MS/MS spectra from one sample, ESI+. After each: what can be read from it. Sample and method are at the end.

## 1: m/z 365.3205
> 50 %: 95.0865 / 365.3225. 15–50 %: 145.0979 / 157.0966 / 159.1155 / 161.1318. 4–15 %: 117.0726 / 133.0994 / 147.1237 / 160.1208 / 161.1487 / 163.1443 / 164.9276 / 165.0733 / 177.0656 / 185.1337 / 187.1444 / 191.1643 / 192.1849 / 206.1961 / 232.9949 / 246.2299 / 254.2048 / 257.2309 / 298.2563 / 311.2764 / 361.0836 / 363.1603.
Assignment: Low-mass fragments fit 161.1318 C12H17+, 159.1155 C12H15+, 147.1237 C5H15N4O+. No confident formula. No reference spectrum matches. RT = 433 s

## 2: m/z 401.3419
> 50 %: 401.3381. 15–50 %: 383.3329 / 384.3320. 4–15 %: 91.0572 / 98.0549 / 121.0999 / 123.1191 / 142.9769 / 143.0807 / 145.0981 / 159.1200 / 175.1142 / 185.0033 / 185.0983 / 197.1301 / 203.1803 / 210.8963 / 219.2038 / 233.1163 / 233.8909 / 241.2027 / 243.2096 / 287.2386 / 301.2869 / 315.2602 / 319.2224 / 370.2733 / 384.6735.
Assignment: Ion formula probably C27H45O2+. RT = 485 s

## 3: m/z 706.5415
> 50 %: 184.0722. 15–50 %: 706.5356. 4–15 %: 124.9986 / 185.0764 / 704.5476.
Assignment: Tentatively the lipid PC 30:0 (C38H76NO8P, [M+H]+). A better scan would help confirm this. RT = 430 s.
Peak formulas, by exact mass: 124.9986 C2H6O4P+; 184.0722 C5H15NO4P+; 706.5356 C38H77NO8P+ (precursor)

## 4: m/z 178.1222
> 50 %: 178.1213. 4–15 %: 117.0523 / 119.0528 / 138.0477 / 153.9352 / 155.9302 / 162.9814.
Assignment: Ion formula probably C11H16NO+. RT = 480 s

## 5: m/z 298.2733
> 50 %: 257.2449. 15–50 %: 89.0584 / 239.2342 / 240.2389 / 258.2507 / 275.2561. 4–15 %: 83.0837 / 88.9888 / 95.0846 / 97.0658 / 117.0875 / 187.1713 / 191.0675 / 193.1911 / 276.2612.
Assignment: The ion is C18H36NO2+. A better scan would help confirm this. Much of the strong signal is not assigned to this ion. RT = 462 s

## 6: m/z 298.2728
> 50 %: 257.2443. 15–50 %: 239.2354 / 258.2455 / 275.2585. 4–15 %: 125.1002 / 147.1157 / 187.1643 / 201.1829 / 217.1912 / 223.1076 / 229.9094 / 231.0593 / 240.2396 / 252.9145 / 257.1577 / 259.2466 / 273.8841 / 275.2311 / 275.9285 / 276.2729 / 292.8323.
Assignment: The ion is C18H36NO2+. A better scan would help confirm this. Much of the strong signal is not assigned to this ion. RT = 464 s

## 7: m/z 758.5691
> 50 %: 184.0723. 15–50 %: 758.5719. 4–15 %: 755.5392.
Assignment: Tentatively the lipid PC 34:2 (C42H80NO8P, [M+H]+). RT = 463 s.
Peak formulas, by exact mass: 184.0723 C5H15NO4P+; 758.5719 C42H81NO8P+ (precursor)

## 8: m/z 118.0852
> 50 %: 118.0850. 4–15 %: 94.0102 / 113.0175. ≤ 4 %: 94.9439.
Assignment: Ion formula probably C5H12NO2+. A better scan would help confirm this. RT = 447 s

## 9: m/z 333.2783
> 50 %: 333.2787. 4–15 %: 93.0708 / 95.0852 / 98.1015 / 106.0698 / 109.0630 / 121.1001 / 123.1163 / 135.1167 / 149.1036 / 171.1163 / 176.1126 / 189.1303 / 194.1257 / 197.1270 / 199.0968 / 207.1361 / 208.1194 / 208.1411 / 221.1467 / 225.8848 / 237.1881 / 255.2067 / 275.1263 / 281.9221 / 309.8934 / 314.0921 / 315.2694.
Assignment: The ion is C22H37O2+. RT = 476 s

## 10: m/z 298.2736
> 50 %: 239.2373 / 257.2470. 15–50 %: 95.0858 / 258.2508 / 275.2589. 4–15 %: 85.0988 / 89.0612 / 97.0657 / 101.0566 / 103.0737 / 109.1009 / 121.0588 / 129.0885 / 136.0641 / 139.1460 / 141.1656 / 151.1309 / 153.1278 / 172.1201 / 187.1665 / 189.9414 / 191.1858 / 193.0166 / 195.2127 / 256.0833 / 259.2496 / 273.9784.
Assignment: Ion formula probably C18H36NO2+. A better scan would help confirm this. RT = 459 s.
Peak formulas, by exact mass: 95.0858 C7H11+; 109.1009 C8H13+; 239.2373 C16H31O+; 257.2470 C16H33O2+

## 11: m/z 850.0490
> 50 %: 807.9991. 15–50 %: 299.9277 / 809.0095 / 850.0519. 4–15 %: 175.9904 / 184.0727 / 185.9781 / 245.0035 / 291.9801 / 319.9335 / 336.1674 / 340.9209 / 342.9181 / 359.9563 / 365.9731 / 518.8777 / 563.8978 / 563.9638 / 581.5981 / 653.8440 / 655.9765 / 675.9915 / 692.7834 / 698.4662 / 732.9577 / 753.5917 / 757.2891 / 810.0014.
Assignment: Mass differences fit C3H6 to 807.9991. No confident formula. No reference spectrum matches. RT = 471 s

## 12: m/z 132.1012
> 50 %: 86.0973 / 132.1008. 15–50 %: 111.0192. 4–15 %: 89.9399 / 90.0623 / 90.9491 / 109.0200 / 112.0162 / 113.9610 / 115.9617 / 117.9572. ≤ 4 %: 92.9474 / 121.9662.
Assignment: The ion is C6H14NO2+. A better scan would help confirm this. RT = 465 s

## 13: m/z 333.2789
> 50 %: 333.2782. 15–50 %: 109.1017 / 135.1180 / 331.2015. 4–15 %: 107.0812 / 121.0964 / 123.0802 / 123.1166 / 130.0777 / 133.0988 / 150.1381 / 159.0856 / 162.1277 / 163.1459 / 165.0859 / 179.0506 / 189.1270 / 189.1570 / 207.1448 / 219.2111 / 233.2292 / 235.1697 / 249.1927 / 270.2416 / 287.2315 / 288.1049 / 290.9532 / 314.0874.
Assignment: The ion is C22H37O2+. A better scan would help confirm this. RT = 475 s

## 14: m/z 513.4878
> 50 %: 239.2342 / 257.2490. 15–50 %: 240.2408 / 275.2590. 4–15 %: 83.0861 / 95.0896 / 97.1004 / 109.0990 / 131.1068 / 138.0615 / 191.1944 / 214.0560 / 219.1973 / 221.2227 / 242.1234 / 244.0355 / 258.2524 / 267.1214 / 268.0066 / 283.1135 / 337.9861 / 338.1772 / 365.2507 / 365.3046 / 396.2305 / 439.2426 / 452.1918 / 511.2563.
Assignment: The ion is C32H65O4+. A better scan would help confirm this. Much of the strong signal is not assigned to this ion. RT = 463 s

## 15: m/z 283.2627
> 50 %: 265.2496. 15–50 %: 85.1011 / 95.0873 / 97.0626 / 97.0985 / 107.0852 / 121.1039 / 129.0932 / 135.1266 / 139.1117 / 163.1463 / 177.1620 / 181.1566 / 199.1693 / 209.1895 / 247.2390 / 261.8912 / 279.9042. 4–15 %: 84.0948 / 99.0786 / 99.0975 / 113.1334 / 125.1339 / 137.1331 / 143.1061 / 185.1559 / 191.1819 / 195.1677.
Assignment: The ion is C18H35O2+. RT = 475 s

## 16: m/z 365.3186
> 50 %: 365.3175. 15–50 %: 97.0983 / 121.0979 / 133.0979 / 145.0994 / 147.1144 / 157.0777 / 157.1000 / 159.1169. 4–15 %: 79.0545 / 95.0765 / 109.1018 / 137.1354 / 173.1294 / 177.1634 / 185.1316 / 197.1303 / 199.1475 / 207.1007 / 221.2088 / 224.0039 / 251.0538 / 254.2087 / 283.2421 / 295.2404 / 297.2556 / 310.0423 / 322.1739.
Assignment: Ion formula probably C27H41+. RT = 435 s

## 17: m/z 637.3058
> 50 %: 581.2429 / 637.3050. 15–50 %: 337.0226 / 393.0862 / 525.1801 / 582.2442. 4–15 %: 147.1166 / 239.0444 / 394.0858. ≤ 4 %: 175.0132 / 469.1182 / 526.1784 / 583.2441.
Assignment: Ion formula probably C33H51O8P2+. RT = 462 s.
Chance of each structure for C33H50O8P2 [M+H]+: 0.28 CC(C)(C)c1ccc(OP2(=O)OCC3(CO2)COP(=O)(Oc2ccc(C(C)(C)C)cc2C(C)(C)C)OC3)c(C(C)(C)C)c1; 0.72 other
Peak formulas, by exact mass: 147.1166 C11H15+; 393.0862 C15H23O8P2+; 469.1182 C21H27O8P2+; 525.1801 C25H35O8P2+; 581.2429 C29H43O8P2+; 637.3050 C33H51O8P2+ (precursor)

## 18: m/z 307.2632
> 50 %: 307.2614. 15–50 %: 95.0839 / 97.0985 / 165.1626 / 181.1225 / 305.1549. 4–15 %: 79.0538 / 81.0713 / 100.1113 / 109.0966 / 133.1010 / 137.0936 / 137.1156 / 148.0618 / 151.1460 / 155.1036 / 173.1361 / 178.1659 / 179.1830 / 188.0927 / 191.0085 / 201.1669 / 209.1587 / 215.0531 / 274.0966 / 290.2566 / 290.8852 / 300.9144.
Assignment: Ion formula probably C20H35O2+. Much of the strong signal is not assigned to this ion. RT = 450 s

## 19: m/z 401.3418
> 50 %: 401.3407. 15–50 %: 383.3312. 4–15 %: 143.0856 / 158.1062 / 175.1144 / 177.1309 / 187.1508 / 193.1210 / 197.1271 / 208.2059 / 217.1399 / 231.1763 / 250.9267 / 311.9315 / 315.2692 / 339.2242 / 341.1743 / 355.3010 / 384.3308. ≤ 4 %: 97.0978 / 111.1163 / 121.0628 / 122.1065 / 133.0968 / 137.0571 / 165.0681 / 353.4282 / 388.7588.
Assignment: Ion formula probably C27H45O2+. RT = 487 s

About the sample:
Organism: Mus musculus
MS platform: maXis
Study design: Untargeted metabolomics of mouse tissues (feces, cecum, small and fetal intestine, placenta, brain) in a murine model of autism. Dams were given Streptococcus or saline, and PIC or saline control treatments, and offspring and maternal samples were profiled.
Data set: CalTech murine model autism study
